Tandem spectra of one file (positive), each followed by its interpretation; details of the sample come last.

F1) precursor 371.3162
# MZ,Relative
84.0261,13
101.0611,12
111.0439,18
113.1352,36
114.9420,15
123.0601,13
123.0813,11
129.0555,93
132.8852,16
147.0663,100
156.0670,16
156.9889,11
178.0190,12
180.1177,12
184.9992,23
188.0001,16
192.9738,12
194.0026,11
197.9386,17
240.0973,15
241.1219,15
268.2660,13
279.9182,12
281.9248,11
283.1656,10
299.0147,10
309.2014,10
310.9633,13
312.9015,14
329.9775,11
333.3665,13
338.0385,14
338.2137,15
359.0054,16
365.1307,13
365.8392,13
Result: The ion is C22H43O4+. Much of the strong signal is not assigned to this ion. It comes off at 6.8 min.

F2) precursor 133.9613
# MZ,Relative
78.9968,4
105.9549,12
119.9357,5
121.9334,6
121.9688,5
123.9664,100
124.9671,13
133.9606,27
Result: Reads as inorganic or metal-containing ion. Estimated probability 0.80. It comes off at 6.9 min.

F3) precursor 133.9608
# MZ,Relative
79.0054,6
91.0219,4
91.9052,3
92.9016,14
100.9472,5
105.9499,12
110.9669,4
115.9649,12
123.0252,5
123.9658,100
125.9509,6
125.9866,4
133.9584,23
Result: Reads as inorganic or metal-containing ion. Estimated probability 0.65. It comes off at 6.9 min.

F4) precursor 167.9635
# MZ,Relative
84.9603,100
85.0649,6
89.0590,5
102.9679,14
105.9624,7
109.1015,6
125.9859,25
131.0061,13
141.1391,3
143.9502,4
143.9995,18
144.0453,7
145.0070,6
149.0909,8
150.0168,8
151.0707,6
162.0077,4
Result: Reads as inorganic or metal-containing ion. Estimated probability 0.80. It comes off at 6.8 min.

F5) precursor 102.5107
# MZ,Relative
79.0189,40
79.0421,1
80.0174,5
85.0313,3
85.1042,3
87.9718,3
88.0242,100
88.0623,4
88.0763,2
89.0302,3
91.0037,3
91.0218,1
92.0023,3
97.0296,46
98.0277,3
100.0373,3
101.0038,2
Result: No annotation. It comes off at 6.9 min.

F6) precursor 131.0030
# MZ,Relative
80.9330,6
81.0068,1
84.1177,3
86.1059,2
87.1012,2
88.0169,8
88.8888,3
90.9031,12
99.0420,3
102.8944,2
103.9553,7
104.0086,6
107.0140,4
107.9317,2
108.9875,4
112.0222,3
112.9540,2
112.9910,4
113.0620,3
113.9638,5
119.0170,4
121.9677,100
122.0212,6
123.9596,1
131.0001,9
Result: Reads as inorganic or metal-containing ion. Estimated probability 0.80. It comes off at 6.8 min.

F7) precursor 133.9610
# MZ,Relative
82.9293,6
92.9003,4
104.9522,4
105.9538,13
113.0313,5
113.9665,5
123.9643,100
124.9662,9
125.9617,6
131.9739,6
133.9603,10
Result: Reads as inorganic or metal-containing ion. A better scan would help confirm this. Estimated probability 0.78. It comes off at 6.8 min.

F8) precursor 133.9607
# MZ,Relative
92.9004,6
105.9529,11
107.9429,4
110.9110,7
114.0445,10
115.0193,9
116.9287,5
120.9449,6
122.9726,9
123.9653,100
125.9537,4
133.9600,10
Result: Reads as inorganic or metal-containing ion. A better scan would help confirm this. Estimated probability 0.75. It comes off at 6.8 min.

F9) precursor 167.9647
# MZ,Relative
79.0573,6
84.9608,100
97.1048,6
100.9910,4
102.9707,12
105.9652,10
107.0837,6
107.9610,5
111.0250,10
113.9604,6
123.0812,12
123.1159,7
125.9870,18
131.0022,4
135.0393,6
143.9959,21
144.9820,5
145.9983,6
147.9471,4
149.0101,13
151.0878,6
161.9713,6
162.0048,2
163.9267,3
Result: Reads as inorganic or metal-containing ion. Estimated probability 0.80. It comes off at 6.8 min.

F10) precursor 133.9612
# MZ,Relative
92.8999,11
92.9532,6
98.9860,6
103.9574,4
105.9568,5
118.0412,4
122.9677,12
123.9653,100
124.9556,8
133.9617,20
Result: Reads as inorganic or metal-containing ion. A better scan would help confirm this. Estimated probability 0.77. It comes off at 6.8 min.

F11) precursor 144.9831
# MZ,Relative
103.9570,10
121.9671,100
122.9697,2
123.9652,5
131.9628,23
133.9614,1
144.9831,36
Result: Probably not a sample metabolite as such: chromium adduct ion, CrC2H7NO3+. A better scan would help confirm this. Estimated probability 0.79. It comes off at 6.9 min.

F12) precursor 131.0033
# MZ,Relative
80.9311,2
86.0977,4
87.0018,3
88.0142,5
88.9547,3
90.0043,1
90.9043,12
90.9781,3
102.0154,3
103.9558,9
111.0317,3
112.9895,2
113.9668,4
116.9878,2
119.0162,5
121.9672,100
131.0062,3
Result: Reads as inorganic or metal-containing ion. Estimated probability 0.80. It comes off at 6.9 min.

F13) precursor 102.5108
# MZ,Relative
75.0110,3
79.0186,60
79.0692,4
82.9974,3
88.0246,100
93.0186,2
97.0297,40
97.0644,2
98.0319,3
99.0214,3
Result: No confident match or formula. It comes off at 6.9 min.

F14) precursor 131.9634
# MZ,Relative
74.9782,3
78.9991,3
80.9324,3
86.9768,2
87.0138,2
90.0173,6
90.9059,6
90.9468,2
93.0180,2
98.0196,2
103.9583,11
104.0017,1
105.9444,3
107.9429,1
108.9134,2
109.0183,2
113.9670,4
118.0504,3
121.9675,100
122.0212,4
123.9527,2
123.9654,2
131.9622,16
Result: Reads as inorganic or metal-containing ion. Estimated probability 0.80. It comes off at 6.9 min.

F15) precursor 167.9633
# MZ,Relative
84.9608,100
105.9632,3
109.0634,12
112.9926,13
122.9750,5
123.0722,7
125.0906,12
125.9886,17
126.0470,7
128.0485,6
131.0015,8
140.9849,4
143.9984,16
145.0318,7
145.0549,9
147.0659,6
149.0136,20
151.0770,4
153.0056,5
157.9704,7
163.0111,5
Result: Reads as inorganic or metal-containing ion. A better scan would help confirm this. Estimated probability 0.78. It comes off at 6.8 min.

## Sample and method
Species: Mus musculus
MS platform: maXis 4G
Preparation in this study: Plasma extracted with 100% methanol, lyophilized, resuspended in 50:50 methanol:water; undiluted and 10x dilution injected; LC-MS/MS on maXis 4G qTOF.
This injection: setting: specific-pathogen-free; extract: methanol; dose: 10x dilution; material: peripheral blood plasma
Study: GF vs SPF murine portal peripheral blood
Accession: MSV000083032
